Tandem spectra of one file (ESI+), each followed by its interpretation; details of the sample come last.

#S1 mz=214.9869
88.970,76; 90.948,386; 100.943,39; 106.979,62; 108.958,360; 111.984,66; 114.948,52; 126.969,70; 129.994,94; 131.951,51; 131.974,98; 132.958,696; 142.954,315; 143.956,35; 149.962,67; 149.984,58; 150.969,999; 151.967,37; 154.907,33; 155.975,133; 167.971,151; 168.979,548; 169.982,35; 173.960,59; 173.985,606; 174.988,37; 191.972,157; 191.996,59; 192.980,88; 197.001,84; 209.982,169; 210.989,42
Reads as inorganic or metal-containing ion. RT 7.5 min.

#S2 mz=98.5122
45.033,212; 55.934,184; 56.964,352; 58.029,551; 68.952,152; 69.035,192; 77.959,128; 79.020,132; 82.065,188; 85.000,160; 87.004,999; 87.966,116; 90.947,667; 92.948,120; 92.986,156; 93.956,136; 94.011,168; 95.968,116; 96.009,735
Unknown. RT 7.5 min.

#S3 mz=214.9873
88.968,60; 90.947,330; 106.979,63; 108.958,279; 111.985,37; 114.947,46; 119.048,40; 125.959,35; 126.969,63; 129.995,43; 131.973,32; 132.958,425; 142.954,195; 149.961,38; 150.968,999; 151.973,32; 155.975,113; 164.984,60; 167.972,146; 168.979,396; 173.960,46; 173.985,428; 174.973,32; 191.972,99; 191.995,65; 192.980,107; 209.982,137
Reads as inorganic or metal-containing ion. RT 7.5 min.

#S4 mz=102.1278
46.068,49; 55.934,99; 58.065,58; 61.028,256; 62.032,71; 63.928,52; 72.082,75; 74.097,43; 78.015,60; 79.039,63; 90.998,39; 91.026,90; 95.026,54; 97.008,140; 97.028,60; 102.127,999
Ion formula C6H16N+; adduct and structure open. This scan alone may not settle the call. RT 7.5 min.

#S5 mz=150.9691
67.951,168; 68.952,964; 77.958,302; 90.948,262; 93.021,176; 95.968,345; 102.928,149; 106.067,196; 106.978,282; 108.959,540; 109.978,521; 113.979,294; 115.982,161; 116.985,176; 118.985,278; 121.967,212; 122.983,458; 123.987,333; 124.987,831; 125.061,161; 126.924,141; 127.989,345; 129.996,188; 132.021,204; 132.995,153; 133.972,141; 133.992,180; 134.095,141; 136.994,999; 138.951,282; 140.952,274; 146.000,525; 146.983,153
Reads as inorganic or metal-containing ion. RT 7.6 min.

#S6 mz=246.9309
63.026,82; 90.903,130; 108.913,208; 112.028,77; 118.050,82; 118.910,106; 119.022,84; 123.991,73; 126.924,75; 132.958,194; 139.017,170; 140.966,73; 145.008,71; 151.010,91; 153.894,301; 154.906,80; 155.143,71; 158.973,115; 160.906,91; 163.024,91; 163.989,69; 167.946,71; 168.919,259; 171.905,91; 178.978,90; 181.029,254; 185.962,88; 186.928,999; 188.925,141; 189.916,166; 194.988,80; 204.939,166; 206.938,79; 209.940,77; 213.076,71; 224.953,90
Reads as inorganic or metal-containing ion. RT 7.6 min.

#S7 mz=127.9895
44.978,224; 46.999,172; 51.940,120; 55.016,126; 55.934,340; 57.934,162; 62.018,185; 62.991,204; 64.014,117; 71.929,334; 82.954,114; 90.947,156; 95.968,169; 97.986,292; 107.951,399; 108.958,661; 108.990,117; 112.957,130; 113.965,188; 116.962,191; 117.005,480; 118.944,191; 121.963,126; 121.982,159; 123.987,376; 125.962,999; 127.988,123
Reads as inorganic or metal-containing ion. RT 7.6 min.

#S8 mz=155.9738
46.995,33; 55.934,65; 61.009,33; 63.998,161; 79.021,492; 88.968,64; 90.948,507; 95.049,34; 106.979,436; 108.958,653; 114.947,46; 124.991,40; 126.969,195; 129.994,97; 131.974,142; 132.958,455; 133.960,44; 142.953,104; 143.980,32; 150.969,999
Reads as inorganic or metal-containing ion. RT 7.6 min.

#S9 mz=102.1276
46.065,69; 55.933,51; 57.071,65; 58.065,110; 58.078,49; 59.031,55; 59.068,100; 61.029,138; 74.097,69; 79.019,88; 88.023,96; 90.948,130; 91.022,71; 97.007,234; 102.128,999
Tentative composition C6H16N+. RT 7.6 min.

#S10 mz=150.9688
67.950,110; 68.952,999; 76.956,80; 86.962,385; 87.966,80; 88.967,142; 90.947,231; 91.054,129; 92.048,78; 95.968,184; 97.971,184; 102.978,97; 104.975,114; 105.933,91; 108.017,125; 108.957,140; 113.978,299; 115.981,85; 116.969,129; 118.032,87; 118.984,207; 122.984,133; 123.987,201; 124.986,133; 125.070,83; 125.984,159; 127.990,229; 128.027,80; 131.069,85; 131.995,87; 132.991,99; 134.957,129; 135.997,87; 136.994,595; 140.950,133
Reads as inorganic or metal-containing ion. RT 7.6 min.

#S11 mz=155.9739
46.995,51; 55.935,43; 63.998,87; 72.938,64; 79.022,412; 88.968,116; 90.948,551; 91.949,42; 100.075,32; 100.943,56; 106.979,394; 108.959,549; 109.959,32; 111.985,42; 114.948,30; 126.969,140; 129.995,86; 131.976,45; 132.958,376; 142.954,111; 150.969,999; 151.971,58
Reads as inorganic or metal-containing ion. RT 7.6 min.

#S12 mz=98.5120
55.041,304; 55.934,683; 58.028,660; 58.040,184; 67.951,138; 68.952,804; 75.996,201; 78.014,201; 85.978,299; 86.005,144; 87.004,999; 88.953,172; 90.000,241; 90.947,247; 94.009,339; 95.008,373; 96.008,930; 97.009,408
No confident match or formula. RT 7.6 min.

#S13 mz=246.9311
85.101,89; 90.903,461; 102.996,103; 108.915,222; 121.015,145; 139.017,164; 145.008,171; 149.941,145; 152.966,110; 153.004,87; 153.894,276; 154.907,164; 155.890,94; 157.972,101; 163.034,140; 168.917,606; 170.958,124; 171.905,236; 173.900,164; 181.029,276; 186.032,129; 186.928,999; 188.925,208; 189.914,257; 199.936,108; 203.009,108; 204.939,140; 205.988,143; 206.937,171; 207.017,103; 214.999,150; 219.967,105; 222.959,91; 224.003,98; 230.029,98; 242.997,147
Reads as inorganic or metal-containing ion. RT 7.6 min.

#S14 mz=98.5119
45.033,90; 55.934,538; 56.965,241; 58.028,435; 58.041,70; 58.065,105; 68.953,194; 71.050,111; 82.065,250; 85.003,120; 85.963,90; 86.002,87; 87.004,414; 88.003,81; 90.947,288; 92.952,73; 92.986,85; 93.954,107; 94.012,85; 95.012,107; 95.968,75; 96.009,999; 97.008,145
No confident match or formula. RT 7.6 min.

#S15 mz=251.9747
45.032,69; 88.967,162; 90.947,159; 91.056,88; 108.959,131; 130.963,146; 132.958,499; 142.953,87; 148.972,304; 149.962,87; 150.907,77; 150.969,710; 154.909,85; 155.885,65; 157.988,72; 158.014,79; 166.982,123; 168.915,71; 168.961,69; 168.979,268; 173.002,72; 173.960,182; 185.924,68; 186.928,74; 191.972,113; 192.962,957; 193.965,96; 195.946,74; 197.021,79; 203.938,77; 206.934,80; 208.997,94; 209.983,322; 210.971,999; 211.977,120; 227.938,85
Reads as inorganic or metal-containing ion. RT 7.6 min.

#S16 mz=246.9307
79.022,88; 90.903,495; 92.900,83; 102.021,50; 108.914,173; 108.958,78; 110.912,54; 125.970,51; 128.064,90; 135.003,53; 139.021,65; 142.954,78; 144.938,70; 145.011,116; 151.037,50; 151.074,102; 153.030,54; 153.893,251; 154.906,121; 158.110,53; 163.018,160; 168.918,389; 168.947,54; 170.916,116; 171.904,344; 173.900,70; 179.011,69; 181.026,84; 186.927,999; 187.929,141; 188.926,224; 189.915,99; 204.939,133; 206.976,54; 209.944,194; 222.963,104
Reads as inorganic or metal-containing ion. RT 7.6 min.

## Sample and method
Sample origin: Stereospermum acuminatissimum
Study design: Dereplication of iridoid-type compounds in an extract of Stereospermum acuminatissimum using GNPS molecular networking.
Study: extraction of irridoids from stereospermum genus.
